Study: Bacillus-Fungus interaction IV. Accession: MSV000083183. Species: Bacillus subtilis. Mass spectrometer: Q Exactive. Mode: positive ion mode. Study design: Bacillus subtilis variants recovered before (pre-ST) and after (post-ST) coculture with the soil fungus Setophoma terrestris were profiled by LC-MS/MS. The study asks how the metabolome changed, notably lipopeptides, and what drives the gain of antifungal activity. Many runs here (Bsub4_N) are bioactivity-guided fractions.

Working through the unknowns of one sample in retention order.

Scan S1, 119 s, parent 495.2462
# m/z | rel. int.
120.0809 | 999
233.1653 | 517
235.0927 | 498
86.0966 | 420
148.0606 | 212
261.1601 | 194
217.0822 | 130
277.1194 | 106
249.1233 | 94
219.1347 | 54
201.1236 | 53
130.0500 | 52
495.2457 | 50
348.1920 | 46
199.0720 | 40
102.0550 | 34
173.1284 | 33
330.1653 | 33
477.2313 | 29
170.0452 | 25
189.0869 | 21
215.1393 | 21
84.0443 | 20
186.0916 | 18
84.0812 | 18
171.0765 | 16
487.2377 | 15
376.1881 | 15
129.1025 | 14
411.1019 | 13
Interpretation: Tentative composition C23H35N4O8+. A better scan would help confirm this. Confidence 0.62.
Annotated peaks: m/z 86.0966 C5H12N+; m/z 120.0809 C8H10N+; m/z 130.0500 C5H8NO3+; m/z 148.0606 C5H10NO4+; m/z 199.0720 C8H11N2O4+; m/z 201.1236 C9H17N2O3+; m/z 217.0822 C8H13N2O5+; m/z 219.1347 C9H19N2O4+; m/z 233.1653 C14H21N2O+; m/z 235.0927 C8H15N2O6+; m/z 249.1233 C13H17N2O3+; m/z 261.1601 C15H21N2O2+; m/z 277.1194 C14H17N2O4+; m/z 348.1920 C18H26N3O4+; m/z 495.2457 C23H35N4O8+ (precursor)

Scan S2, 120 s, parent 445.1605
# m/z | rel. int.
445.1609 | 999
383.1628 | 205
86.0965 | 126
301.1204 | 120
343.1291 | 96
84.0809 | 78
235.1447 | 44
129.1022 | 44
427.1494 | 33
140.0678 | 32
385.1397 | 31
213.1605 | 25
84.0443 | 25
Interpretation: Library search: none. No formula scored well. Precursor loses H2O to 427.1494, C2H4O2 to 385.1397. Small ions: 129.1022 C6H13N2O+, 86.0965 C5H12N+, 84.0809 C5H10N+, 84.0443 C4H6NO+.

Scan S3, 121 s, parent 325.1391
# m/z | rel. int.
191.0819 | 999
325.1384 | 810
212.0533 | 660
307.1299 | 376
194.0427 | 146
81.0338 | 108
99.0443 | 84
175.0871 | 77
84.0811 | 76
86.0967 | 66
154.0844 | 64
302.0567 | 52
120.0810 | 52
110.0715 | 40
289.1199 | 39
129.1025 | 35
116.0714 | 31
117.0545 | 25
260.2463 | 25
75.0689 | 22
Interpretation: Tentative composition C15H21N2O6+. The call may need more than this one scan. Confidence 0.63.
Candidates for C15H20N2O6 [M+H]+, with the chance of each: Quinoxalinedione + 2Methyl +, Cc1cc2[nH]c(=O)c(=O)n(CC(O)C(O)C(O)CO)c2cc1C: 0.40; other: 0.60
Annotated peaks: m/z 81.0338 C5H5O+; m/z 84.0811 C5H10N+; m/z 86.0967 C5H12N+; m/z 99.0443 C5H7O2+; m/z 120.0810 C8H10N+; m/z 175.0871 C10H11N2O+; m/z 191.0819 C10H11N2O2+; m/z 307.1299 C15H19N2O5+; m/z 325.1384 C15H21N2O6+ (precursor)

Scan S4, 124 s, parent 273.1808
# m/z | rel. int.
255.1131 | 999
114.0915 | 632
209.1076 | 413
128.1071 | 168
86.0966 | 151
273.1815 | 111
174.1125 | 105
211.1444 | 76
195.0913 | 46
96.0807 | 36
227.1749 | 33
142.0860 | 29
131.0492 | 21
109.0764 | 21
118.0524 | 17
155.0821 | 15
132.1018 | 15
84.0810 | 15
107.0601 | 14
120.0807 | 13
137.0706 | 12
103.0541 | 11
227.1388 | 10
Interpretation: C13H25N2O4+; most likely C13H24N2O4 as [M+H]+. No structure assigned.

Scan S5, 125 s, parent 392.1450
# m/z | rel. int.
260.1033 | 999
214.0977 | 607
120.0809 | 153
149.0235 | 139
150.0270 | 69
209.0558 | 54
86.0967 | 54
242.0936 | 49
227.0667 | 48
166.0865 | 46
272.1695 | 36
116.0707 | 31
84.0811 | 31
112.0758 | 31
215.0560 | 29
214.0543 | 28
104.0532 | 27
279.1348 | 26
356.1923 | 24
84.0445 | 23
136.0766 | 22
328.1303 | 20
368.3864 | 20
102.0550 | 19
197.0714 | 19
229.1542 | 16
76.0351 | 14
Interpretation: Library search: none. Tentative formulas, best first: C18H22N3O7+ (score 0.21, explains 88%). Precursor loses C5H8O4 to 260.1033. Small ions: 120.0809 C8H10N+, 86.0967 C5H12N+.

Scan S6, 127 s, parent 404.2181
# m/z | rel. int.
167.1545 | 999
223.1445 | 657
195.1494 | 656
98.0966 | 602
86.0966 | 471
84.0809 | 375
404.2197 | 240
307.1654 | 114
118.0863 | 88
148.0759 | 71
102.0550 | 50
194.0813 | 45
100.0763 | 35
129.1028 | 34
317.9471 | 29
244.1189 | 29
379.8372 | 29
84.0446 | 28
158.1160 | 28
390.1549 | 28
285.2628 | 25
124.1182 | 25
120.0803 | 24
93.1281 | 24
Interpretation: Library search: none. Tentative formulas, best first: C21H30N3O5+ (score 0.60, explains 89%). The first would be C21H29N3O5 as [M+H]+. Assuming C21H30N3O5+: peaks explained: 307.1654 C16H23N2O4+, 223.1445 C12H19N2O2+, 195.1494 C11H19N2O+, 194.0813 C10H12NO3+, 167.1545 C10H19N2+, 148.0759 C9H10NO+, 118.0863 C5H12NO2+, 102.0550 C4H8NO2+, 98.0966 C6H12N+, 86.0966 C5H12N+, 84.0809 C5H10N+.

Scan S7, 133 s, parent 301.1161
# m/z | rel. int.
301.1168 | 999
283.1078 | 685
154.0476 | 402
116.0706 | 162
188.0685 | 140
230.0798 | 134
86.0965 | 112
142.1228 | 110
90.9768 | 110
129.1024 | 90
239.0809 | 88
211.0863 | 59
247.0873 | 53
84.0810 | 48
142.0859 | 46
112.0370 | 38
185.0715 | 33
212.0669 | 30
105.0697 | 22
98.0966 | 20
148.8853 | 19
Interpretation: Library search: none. No formula scored well. Small ions: 142.1228 C8H16NO+, 129.1024 C6H13N2O+, 116.0706 C5H10NO2+, 86.0965 C5H12N+, 84.0810 C5H10N+.

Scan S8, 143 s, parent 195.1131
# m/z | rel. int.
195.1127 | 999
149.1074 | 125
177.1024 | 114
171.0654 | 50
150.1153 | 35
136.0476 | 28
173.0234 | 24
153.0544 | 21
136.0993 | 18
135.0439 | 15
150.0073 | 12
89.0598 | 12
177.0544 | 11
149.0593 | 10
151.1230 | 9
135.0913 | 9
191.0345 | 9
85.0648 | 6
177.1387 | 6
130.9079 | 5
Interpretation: C10H15N2O2+; most likely C10H14N2O2 as [M+H]+. No structure assigned. Confidence 0.86.
Candidates for C10H14N2O2 [M+H]+, with the chance of each: Cc1nc(C)c(CCC(=O)O)nc1C (in silico): 0.14; other: 0.86
Annotated peaks: m/z 85.0648 C5H9O+; m/z 135.0439 C8H7O2+; m/z 135.0913 C8H11N2+; m/z 136.0993 C8H12N2+•; m/z 149.0593 C9H9O2+; m/z 149.1074 C9H13N2+; m/z 150.1153 C9H14N2+•; m/z 151.1230 C9H15N2+; m/z 177.1024 C10H13N2O+; m/z 195.1127 C10H15N2O2+ (precursor)
